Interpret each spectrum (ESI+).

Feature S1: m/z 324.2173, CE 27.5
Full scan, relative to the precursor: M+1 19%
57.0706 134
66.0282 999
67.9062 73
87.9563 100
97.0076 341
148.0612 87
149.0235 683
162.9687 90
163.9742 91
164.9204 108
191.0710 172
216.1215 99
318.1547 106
Ion formula C18H30NO4+; adduct and structure open. A better scan would help confirm this. Much of the strong signal is not assigned to this ion. Retention time: 2090 s.

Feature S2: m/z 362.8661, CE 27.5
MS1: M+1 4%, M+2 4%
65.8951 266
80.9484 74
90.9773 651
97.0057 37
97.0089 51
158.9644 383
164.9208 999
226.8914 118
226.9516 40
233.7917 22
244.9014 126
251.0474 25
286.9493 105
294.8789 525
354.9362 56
Reads as inorganic or metal-containing ion. Confidence 0.80. Retention time: 2090 s.

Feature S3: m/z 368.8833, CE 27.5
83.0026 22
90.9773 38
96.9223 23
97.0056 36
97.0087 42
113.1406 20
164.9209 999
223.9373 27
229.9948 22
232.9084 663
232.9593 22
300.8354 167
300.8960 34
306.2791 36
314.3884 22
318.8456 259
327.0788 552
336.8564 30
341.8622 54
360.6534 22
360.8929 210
Reads as inorganic or metal-containing ion. Confidence 0.80. The spectrum may be mixed. Retention time: 2091 s.

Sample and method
Organism or sample type: Homo sapiens
MS platform: Thermo Q Exactive Orbitrap
Study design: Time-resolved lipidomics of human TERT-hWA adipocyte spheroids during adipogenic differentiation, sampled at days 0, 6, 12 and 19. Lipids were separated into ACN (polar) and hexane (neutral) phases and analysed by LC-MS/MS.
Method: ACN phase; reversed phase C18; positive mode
Treatment: adipogenic differentiation cocktail
Material: Adipocyte spheroids
Extract: ACN phase
Strain: TERT-hWA
Time: day 12
Study: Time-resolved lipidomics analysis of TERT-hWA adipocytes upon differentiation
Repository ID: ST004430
